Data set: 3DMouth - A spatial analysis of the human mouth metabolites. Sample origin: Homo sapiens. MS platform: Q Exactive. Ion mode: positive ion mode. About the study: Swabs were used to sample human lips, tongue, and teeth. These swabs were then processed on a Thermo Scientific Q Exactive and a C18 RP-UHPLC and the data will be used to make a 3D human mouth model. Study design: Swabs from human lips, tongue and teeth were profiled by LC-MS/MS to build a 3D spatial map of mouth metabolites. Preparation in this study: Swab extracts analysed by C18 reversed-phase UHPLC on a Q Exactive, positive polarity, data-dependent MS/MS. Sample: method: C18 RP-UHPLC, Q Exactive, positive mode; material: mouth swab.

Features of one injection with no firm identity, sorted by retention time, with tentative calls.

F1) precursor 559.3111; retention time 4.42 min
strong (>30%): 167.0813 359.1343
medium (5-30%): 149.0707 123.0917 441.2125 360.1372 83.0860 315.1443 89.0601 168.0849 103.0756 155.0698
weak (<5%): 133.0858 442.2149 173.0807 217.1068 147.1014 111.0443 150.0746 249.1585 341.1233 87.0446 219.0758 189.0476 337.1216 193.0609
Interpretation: Fragments with one fitting formula: 123.0917 C7H11N2+, 103.0756 C5H11O2+, 89.0601 C4H9O2+, 83.0860 C6H11+.

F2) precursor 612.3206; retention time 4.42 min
strong (>30%): 155.0701 101.0600 [C5H9O2+] 217.1067 [C10H17O5+] 433.2061 [C20H33O10+] 173.0806 [C8H13O4+]
medium (5-30%): 111.0442 [C6H7O2+] 317.1588 [C15H25O7+] 261.1328 [C12H21O6+] 434.2095 156.0734 99.0444 [C5H7O2+] 163.0963 [C7H15O4+] 218.1099 129.0546 [C6H9O3+] 187.0962 [C9H15O4+] 102.0633 389.1798 [C18H29O9+]
weak (<5%): 83.0496 [C5H7O+] 193.0967 365.1702 89.0601 [C4H9O2+] 259.1072 149.0709 199.0962 161.0807 174.0839 318.1621 533.2575
Interpretation: C27H50NO14+; most likely C27H46O14 as [M+NH4]+. No structure assigned.

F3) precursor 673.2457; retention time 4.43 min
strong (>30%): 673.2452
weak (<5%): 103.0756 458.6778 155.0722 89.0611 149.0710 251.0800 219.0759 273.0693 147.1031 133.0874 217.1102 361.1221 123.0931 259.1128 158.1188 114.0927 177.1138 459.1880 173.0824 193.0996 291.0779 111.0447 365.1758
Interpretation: Best ion formula, uncertain: C29H46KO15+. Another ion of the same compound would help confirm this.

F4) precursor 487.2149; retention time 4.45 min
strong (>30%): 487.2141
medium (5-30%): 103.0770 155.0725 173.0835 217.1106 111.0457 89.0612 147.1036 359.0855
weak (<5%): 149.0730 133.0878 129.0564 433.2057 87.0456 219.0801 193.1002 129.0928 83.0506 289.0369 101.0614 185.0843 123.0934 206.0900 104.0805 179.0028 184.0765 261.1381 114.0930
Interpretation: The ion is C21H36NaO11+. Another ion of the same compound would help confirm this.

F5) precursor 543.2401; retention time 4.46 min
strong (>30%): 543.2407 [C24H40NaO12+ (precursor)]
medium (5-30%): 103.0757 [C5H11O2+] 89.0602 [C4H9O2+] 133.0859 [C6H13O3+] 147.1014 [C7H15O3+]
weak (<5%): 177.1119 [C8H17O4+] 155.0702 219.0761 149.0709 87.0455 217.1070 [C10H17O5+] 499.2141 [C22H36NaO11+] 173.0812 [C8H13O4+] 158.1175 123.0932 111.0443 [C6H7O2+] 107.0717 114.0915 193.0973 500.2301 191.1308 399.1701 253.1688 129.0561 209.1410 275.1896
Interpretation: C24H40NaO12+; most likely C24H40O12 as [M+Na]+. No structure assigned. Another ion of the same compound would help confirm this.

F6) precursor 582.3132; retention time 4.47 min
strong (>30%): 155.0701 477.2327 [C22H37O11+] 173.0808 [C8H13O4+]
medium (5-30%): 217.1069 [C10H17O5+] 433.2065 [C20H33O10+] 261.1329 [C12H21O6+] 389.1798 [C18H29O9+] 111.0443 [C6H7O2+] 478.2356 156.0734 89.0602 [C4H9O2+] 137.0597 [C8H9O2+] 434.2094 129.0547 [C6H9O3+] 83.0505
weak (<5%): 206.0865 521.2607 [C24H41O12+] 218.1136 199.0965 262.1370 174.0866 390.1836 127.0756 113.0601 193.0975 219.0763 345.1537 133.0859
Interpretation: Best ion formula, uncertain: C26H48NO13+.

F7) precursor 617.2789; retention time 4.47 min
strong (>30%): 617.2778 [C27H46NaO14+ (precursor)] 155.0701 111.0443 [C6H7O2+] 173.0807 [C8H13O4+] 217.1068 [C10H17O5+]
medium (5-30%): 129.0546 [C6H9O3+] 229.1066 [C11H17O5+] 433.2066 103.0756 [C5H11O2+] 83.0496 [C5H7O+] 156.0734 101.0600 [C5H9O2+] 389.1797 147.0650 [C6H11O4+]
weak (<5%): 123.0804 [C8H11O+] 89.0602 [C4H9O2+] 218.1102 127.0754 [C7H11O2+] 174.0841 185.0805 [C9H13O4+] 175.0745 199.0961 434.2083 345.1548 112.0476 147.1013 100.0759 261.1335
Interpretation: C27H46NaO14+; most likely C27H46O14 as [M+Na]+. No structure assigned. Another ion of the same compound would help confirm this.

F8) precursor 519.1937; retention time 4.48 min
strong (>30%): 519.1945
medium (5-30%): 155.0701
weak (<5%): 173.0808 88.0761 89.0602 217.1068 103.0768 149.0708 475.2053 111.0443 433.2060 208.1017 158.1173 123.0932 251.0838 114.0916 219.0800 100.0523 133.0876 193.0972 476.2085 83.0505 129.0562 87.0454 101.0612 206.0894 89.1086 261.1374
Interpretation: Losses from the precursor: CO2 to 475.2053. Fragments with one fitting formula: 114.0916 C6H12NO+, 111.0443 C6H7O2+, 89.0602 C4H9O2+, 88.0761 C4H10NO+.

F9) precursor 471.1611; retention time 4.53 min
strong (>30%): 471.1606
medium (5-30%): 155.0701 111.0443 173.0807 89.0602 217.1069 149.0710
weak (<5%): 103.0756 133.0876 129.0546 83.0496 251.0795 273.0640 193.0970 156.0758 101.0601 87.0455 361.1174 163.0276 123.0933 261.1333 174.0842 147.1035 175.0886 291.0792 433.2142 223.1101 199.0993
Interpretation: Fragments with one fitting formula: 111.0443 C6H7O2+, 103.0756 C5H11O2+, 101.0601 C5H9O2+, 89.0602 C4H9O2+, 83.0496 C5H7O+. Candidate ion formulas, none certain: C20H27N2O11+ (85% of fragment height).

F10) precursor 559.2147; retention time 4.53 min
strong (>30%): 559.2141 [C24H40KO12+ (precursor)]
medium (5-30%): 342.1151 89.0601 [C4H9O2+] 155.0700 167.0814 149.0709 103.0757 [C5H11O2+] 343.1174 359.1348 [C16H23O9+] 219.0762 133.0859 [C6H13O3+] 273.0640 173.0809 [C8H13O4+]
weak (<5%): 217.1070 [C10H17O5+] 123.0917 163.0300 193.0998 [C10H18KO+] 111.0444 [C6H7O2+] 87.0445 [C4H7O2+] 243.0746 114.0928 441.2130 [C22H33O9+] 367.1391 [C13H28KO9+] 83.0869 147.1034 344.1180 158.1195 181.0407
Interpretation: C24H40KO12+; most likely C24H40O12 as [M+K]+. No structure assigned. Another ion of the same compound would help confirm this.

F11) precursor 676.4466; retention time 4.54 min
strong (>30%): 103.0757 [C5H11O2+] 89.0602 [C4H9O2+] 133.0859 [C6H13O3+] 149.0708 147.1014 [C7H15O3+]
medium (5-30%): 87.0445 [C4H7O2+] 177.1120 [C8H17O4+] 193.0969 155.0701 217.1069 [C10H17O5+] 255.1339 219.0760 107.0705 [C4H11O3+] 365.1701 173.0831 123.0933 104.0791 187.0963 [C9H15O4+] 111.0456
weak (<5%): 167.0814 323.1135 [C16H19O7+] 117.0926 259.1083 134.0895 447.3543 249.1367 90.0644 281.1179
Interpretation: C31H66NO14+; most likely C31H62O14 as [M+NH4]+. No structure assigned.

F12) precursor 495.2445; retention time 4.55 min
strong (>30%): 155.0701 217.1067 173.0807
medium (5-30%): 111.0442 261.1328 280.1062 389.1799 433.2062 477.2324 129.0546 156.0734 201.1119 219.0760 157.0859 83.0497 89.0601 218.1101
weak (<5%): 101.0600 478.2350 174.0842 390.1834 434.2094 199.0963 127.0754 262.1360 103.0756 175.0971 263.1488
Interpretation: Fragments with one fitting formula: 89.0601 C4H9O2+, 83.0497 C5H7O+.

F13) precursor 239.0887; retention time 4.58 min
strong (>30%): 239.0886 [C10H16NaO5+ (precursor)]
medium (5-30%): 89.0602 [C4H9O2+]
weak (<5%): 133.0860 [C6H13O3+] 158.1539 155.0721 95.0867 [C7H11+] 83.0864 [C6H11+] 81.0711 83.0503 [C5H7O+] 200.2390 223.1716 177.1655 107.0870 111.0454 173.0825 125.0201 126.0921 93.0707 [C7H9+] 135.1179 101.0609 [C5H9O2+] 121.1019 [C9H13+] 129.0562 109.1024 [C8H13+] 90.0643 97.1027 76.0767 149.0730
Interpretation: Best ion formula, uncertain: C10H16NaO5+.

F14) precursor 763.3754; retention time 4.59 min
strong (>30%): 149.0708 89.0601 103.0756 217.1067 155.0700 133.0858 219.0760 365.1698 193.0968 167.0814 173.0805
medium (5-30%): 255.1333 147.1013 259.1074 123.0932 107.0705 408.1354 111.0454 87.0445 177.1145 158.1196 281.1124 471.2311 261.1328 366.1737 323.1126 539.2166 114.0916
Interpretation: Fragments with one fitting formula: 114.0916 C6H12NO+, 107.0705 C4H11O3+, 103.0756 C5H11O2+, 89.0601 C4H9O2+, 87.0445 C4H7O2+.

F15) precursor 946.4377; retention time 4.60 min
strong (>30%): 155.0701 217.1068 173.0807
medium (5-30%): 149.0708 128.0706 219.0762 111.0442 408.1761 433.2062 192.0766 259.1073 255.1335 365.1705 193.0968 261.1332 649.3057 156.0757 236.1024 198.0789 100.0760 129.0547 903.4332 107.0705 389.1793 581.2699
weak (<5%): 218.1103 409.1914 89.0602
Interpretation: Fragments with one fitting formula: 107.0705 C4H11O3+, 100.0760 C5H10NO+.

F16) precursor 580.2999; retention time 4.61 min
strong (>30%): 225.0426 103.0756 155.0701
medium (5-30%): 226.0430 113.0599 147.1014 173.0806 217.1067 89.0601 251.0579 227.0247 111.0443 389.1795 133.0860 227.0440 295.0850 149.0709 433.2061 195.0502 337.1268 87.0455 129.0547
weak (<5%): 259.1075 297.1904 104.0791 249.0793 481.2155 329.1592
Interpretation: Fragments with one fitting formula: 111.0443 C6H7O2+, 103.0756 C5H11O2+, 89.0601 C4H9O2+.

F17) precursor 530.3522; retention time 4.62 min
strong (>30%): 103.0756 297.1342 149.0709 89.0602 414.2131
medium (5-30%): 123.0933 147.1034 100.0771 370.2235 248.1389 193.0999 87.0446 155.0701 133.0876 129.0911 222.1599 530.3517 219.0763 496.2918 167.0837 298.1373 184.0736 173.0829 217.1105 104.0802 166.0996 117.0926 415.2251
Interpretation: The ion is C24H52NO11+. This scan alone may not settle the call.

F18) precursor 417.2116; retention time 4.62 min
strong (>30%): 155.0701 173.0807 [C8H13O4+] 217.1068 [C10H17O5+] 111.0443 [C6H7O2+] 417.2112 [C20H33O9+ (precursor)]
medium (5-30%): 129.0546 [C6H9O3+] 345.1538 [C16H25O8+] 101.0600 [C5H9O2+] 83.0497 [C5H7O+] 156.0735 174.0840 227.1274 [C12H19O4+] 183.1014 [C10H15O3+] 218.1100 147.0650 [C6H11O4+]
weak (<5%): 127.0754 [C7H11O2+] 199.0962 373.1848 112.0477 346.1573
Interpretation: C20H33O9+; most likely C20H32O9 as [M+H]+. No structure assigned.
Chance of each structure for C20H32O9 [M+H]+: O=C1CCCCC(=O)OCCOCCOC(=O)CCCCC(=O)OCCCCO1 (in silico) (0.12); CC1CCOC(=O)CCCCC(=O)OCCOCCOC(=O)CCCCC(=O)O1 (in silico) (0.03); not listed (0.85)

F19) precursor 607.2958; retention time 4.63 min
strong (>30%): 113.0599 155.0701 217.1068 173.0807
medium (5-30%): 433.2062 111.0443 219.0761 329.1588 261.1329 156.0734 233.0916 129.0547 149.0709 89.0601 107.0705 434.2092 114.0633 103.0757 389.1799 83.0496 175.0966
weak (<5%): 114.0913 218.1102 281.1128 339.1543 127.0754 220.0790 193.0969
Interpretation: Fragments with one fitting formula: 107.0705 C4H11O3+, 103.0757 C5H11O2+, 89.0601 C4H9O2+, 83.0496 C5H7O+.
